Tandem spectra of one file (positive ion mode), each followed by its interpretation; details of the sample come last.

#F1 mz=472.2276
ions = {113.060: (54, "C6H9O2+"), 120.081: (41, "C8H10N+"), 196.134: (67, "C11H18NO2+"), 198.114: (48, "C10H16NO3+"), 212.129: (59, "C11H18NO3+"), 241.083: 65, 263.175: 72, 275.177: (44, "C16H23N2O2+ loss of C3H12NNaO7"), 303.172: (59, "C17H23N2O3+ loss of C2H12NNaO6"), 310.176: 100, 311.196: 67, 352.187: 104, 388.151: 169, 418.163: 44, 424.213: 91, 436.212: 84, 454.229: 96, 472.230: (1000, "precursor")}
Likely formula C19H35N3O9 ([M+Na]+, ion C19H35N3NaO9+). Likely class: Carboxylic acids and derivatives. Another ion of the same compound would help confirm this. Retention time: 39 s.

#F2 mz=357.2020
ions = {81.034: (62, "C5H5O+"), 86.097: (42, "C5H12N+"), 96.044: (60, "C5H6NO+"), 150.092: (183, "C9H12NO+"), 164.107: (295, "C10H14NO+ loss of C7H15NO5"), 168.102: (44, "C9H14NO2+ loss of C8H15NO4"), 172.097: 38, 182.118: (47, "C10H16NO2+ loss of C7H13NO4"), 194.118: (51, "C11H16NO2+ loss of C6H13NO4"), 196.097: (125, "C10H14NO3+ loss of C7H15NO3"), 196.133: (144, "C11H18NO2+ loss of C6H11NO4"), 198.113: (53, "C10H16NO3+ loss of C7H13NO3"), 210.113: (50, "C11H16NO3+ loss of C6H13NO3"), 212.128: (96, "C11H18NO3+ loss of C6H11NO3"), 263.175: (96, "C15H23N2O2+ loss of C2H6O4"), 309.181: (1000, "C16H25N2O4+ loss of CH4O2"), 339.192: (185, "C17H27N2O5+ loss of H2O"), 357.202: (362, "precursor")}
Tentative composition C17H29N2O6+. Retention time: 63 s.

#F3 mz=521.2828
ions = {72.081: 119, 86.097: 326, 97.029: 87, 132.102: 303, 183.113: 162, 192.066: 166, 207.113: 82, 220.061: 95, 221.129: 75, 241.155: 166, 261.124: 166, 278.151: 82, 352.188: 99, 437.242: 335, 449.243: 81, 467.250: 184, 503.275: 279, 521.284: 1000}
Precursor loses H2O to 503.275, 3 H2O to 467.250. Small ions: 86.097 C5H12N+, 72.081 C4H10N+. Commonly read as 86.097 (leucine or isoleucine immonium), though other structures fit. Tentative formulas, best first: C27H41N2O8+, score 0.16. Retention time: 113 s.

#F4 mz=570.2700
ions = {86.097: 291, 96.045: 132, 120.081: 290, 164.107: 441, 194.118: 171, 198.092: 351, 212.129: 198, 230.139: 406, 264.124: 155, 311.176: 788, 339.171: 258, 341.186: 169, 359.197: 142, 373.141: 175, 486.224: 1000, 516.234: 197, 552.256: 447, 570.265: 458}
Tentative formulas, best first: C31H40NO9+, score 0.60. The first would be C31H39NO9 as [M+H]+. Assuming C31H40NO9+: main product ions: 552.256 C31H38NO8+, 264.124 C14H18NO4+, 230.139 C11H20NO4+, 212.129 C11H18NO3+, 198.092 C13H12NO+, 194.118 C11H16NO2+, 164.107 C10H14NO+, 120.081 C8H10N+, 96.045 C5H6NO+, 86.097 C5H12N+. Retention time: 126 s.

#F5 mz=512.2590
ions = {70.066: (140, "C4H8N+"), 86.097: (76, "C5H12N+"), 120.081: (84, "C8H10N+"), 138.053: (64, "C5H9NNaO2+"), 164.108: (72, "C10H14NO+"), 198.091: (93, "C13H12NO+"), 230.139: 89, 235.109: 59, 264.124: (57, "C14H18NO4+"), 311.176: (276, "C19H23N2O2+"), 339.173: 86, 341.187: (87, "C20H25N2O3+ loss of C2H14NNaO6"), 350.205: (108, "C16H29N3NaO4+ loss of C6H10O5"), 392.215: 120, 428.226: 258, 476.243: 72, 494.260: 107, 512.262: (1000, "precursor")}
Likely formula C22H39N3O9 ([M+Na]+, ion C22H39N3NaO9+). Likely class: Carboxylic acids and derivatives. This scan alone may not settle the call. Retention time: 134 s.

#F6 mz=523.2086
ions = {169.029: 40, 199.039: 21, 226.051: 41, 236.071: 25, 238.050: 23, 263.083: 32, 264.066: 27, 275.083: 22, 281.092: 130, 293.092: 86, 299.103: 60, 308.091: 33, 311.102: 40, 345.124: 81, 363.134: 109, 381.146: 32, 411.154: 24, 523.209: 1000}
Unassigned. Retention time: 136 s.

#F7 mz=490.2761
ions = {70.066: (203, "C4H8N+"), 150.092: (203, "C9H12NO+"), 164.107: (120, "C10H14NO+"), 180.102: (133, "C10H14NO2+"), 194.118: (82, "C11H16NO2+"), 198.113: (139, "C10H16NO3+"), 212.128: (93, "C11H18NO3+"), 216.124: (427, "C10H18NO4+"), 229.155: (119, "C11H21N2O3+"), 230.139: (324, "C11H20NO4+"), 247.145: (103, "C14H19N2O2+"), 263.176: (115, "C15H23N2O2+"), 291.171: 85, 406.235: (603, "C21H32N3O5+ loss of CH8O4"), 436.245: (131, "C22H34N3O6+ loss of 3 H2O"), 454.256: (499, "C22H36N3O7+ loss of 2 H2O"), 472.267: (238, "C22H38N3O8+ loss of H2O"), 490.277: (1000, "precursor")}
Likely formula C22H39N3O9 ([M+H]+, ion C22H40N3O9+). Likely class: Carboxylic acids and derivatives. This scan alone may not settle the call. Retention time: 137 s.

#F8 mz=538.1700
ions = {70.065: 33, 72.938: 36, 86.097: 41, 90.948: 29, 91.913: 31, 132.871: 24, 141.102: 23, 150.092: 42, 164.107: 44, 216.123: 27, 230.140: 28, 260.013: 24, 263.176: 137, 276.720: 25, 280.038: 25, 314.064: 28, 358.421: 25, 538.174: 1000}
Small ions: 86.097 C5H12N+, 70.065 C4H8N+. Commonly read as 86.097 (leucine or isoleucine immonium), 70.065 (proline immonium), though other structures fit. Retention time: 137 s.

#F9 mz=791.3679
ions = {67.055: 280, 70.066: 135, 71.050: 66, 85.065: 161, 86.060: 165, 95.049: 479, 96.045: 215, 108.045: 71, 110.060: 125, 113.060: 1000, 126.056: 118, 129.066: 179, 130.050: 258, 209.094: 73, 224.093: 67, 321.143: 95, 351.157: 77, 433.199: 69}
Small ions: 130.050 C5H8NO3+, 86.060 C4H8NO+, 70.066 C4H8N+, 67.055 C5H7+. Retention time: 149 s.

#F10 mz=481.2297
ions = {57.070: 30, 67.055: (166, "C5H7+"), 71.049: (48, "C4H7O+"), 85.065: (165, "C5H9O+"), 95.049: (177, "C6H7O+"), 111.056: 23, 113.060: (1000, "C6H9O2+"), 129.066: (962, "C5H9N2O2+"), 130.050: (103, "C5H8NO3+"), 196.108: 30, 206.093: 23, 207.077: (61, "C10H11N2O3+"), 239.114: 22, 240.098: (59, "C10H14N3O4+"), 241.119: (47, "C11H17N2O4+"), 481.230: (239, "precursor")}
Tentative composition C22H33N4O8+. Another ion of the same compound would help confirm this. Retention time: 155 s.

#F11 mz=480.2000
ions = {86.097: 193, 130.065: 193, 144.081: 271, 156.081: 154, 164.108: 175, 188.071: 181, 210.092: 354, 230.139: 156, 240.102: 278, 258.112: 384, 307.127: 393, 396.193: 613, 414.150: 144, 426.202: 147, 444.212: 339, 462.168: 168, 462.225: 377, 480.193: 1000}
Small ions: 156.081 C11H10N+, 144.081 C10H10N+, 130.065 C9H8N+, 86.097 C5H12N+. Commonly read as 130.065 (indole methylene), 86.097 (leucine or isoleucine immonium), though other structures fit. Retention time: 164 s.

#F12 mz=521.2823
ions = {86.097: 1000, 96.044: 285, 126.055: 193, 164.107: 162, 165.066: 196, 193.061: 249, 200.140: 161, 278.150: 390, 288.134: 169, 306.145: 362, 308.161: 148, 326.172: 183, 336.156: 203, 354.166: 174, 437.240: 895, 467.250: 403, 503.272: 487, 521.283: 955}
Precursor loses H2O to 503.272, 3 H2O to 467.250. Small ions: 86.097 C5H12N+. Commonly read as 86.097 (leucine or isoleucine immonium), though other structures fit. Tentative formulas, best first: C27H41N2O8+, score 0.11. Retention time: 168 s.

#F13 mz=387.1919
ions = {69.034: (71, "C4H5O+"), 85.065: (42, "C5H9O+"), 85.076: (64, "C4H9N2+"), 91.054: (52, "C7H7+"), 95.049: (58, "C6H7O+"), 99.044: (47, "C5H7O2+"), 113.060: (217, "C6H9O2+"), 120.081: (199, "C8H10N+"), 210.091: (71, "C14H12NO+ loss of C7H15NO4"), 210.112: (78, "C11H16NO3+ loss of C10H11NO2"), 228.102: (401, "C14H14NO2+ loss of C7H13NO3"), 243.133: (65, "C11H19N2O4+ loss of C10H8O"), 289.155: (69, "C16H21N2O3+ loss of C5H6O2"), 339.171: (63, "C20H23N2O3+ loss of CH4O2"), 341.187: (48, "C20H25N2O3+ loss of CH2O2"), 357.181: (113, "C20H25N2O4+ loss of CH2O"), 369.181: (52, "C21H25N2O4+ loss of H2O"), 387.191: (1000, "precursor")}
Likely formula C21H26N2O5 ([M+H]+, ion C21H27N2O5+). Retention time: 179 s.

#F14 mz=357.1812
ions = {55.019: 8, 81.034: 11, 86.097: 12, 96.045: (16, "C5H6NO+"), 105.070: 11, 128.062: 30, 129.070: 12, 130.065: (32, "C9H8N+"), 143.086: (153, "C11H11+"), 153.070: (59, "C12H9+"), 164.107: (83, "C10H14NO+ loss of C10H11NO3"), 171.081: (282, "C12H11O+ loss of C8H14N2O3"), 175.087: (19, "C10H11N2O+ loss of C10H14O3"), 198.092: (383, "C13H12NO+ loss of C7H13NO3"), 210.113: (131, "C11H16NO3+ loss of C9H9NO"), 244.097: (27, "C14H14NO3+ loss of C6H11NO"), 311.175: (92, "C19H23N2O2+ loss of CH2O2"), 357.182: (1000, "precursor")}
Likely formula C20H24N2O4 ([M+H]+, ion C20H25N2O4+). Likely class: Carboxylic acids and derivatives. Retention time: 180 s.

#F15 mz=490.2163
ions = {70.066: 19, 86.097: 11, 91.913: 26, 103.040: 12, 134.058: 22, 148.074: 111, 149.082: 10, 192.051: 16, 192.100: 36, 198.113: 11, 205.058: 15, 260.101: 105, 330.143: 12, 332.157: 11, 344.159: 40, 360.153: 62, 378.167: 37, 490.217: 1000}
Precursor loses C6H10O4 to 344.159. Small ions: 86.097 C5H12N+, 70.066 C4H8N+. Commonly read as 70.066 (proline immonium), though other structures fit. Retention time: 180 s.

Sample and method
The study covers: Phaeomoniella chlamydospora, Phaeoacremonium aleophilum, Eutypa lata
Instrument: Q Exactive
Material: fungal culture extract
Data set: Fungal Siderophores
MassIVE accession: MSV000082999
